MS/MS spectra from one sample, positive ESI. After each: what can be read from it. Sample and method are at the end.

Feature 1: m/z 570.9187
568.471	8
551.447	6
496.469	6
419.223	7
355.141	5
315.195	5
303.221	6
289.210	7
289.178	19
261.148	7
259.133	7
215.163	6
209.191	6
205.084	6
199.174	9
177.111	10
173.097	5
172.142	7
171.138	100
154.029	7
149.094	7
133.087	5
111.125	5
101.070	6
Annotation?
By mass alone: 133.087 C6H13O3+, 101.070 C4H9N2O+. RT 563 s.

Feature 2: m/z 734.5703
732.545	5
731.541	9
449.290	4
447.279	3
421.235	4
377.214	9
312.305	4
311.296	9	C20H39O2+
284.266	21
283.263	100	C18H35O2+
255.238	3
177.112	3
133.089	5
Annotation?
Tentatively the lipid PA 37:1 (C40H77O8P, [M+NH4]+). RT 568 s.

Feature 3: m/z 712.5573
710.997	4
710.543	9
710.036	8
709.537	11
469.365	3
457.288	5
455.299	3
453.286	4
432.278	5
431.276	9
430.270	9
429.260	14
427.278	5
413.243	3
403.244	5
401.231	6
386.373	3
377.215	8	C18H33O8+
375.201	6	C18H31O8+
333.189	5	C16H29O7+
311.295	8	C20H39O2+
309.277	5	C20H37O2+
284.267	17
283.264	100	C18H35O2+
199.166	6
189.125	3
177.114	4
173.105	3
144.079	4
133.087	4
117.092	3
93.069	5
89.063	5
What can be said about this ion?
Tentative composition C37H78NO11+. RT 577 s.

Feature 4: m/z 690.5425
690.534	10
688.974	3
688.518	8
688.144	3
687.814	7
687.499	13
687.133	9
686.797	5
631.477	4
573.445	5	C36H62O3P+
561.447	5	C35H62O3P+
432.284	5
431.279	15
404.250	3
403.246	17
377.213	12
375.208	5
347.222	3
333.181	6	C16H30O5P+
312.292	3
311.296	11	C20H39O2+
310.279	4
309.279	21	C20H37O2+
284.268	22
283.263	100	C18H35O2+
255.230	8	C16H31O2+
239.239	6
215.171	5
177.107	4
133.086	6
111.081	5	C7H11O+
109.100	4
95.084	4
89.059	3
Identity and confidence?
Tentative composition C38H77NO7P+. RT 582 s.
Possible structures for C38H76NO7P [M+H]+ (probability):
- CCCCCCCCCCCCCCCC(=O)CCC(COP(=O)(O)OCCN)OC(=O)CCCCCCCCCCCCCCC: 0.06
- not listed: 0.94

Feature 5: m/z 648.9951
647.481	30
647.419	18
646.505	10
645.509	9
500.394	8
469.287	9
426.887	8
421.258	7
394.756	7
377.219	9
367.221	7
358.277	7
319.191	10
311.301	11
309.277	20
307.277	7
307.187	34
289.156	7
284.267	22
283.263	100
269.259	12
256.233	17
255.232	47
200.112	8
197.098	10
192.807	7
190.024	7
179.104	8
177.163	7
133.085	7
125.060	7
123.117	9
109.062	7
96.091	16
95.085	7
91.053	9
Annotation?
By mass alone: 123.117 C9H15+, 95.085 C7H11+. RT 593 s.

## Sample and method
Organism: Homo sapiens
Acquired on: maXis
Study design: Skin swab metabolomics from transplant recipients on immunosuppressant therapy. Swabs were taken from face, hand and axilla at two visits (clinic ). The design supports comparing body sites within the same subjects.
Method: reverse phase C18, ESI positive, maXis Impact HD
Material: face skin swab
Side: Left
Extract: methanol 100%
Clinical group: transplant recipients, chronic illness
Time: clinic visit
Treatment: immunosuppressant therapy after organ transplant
Data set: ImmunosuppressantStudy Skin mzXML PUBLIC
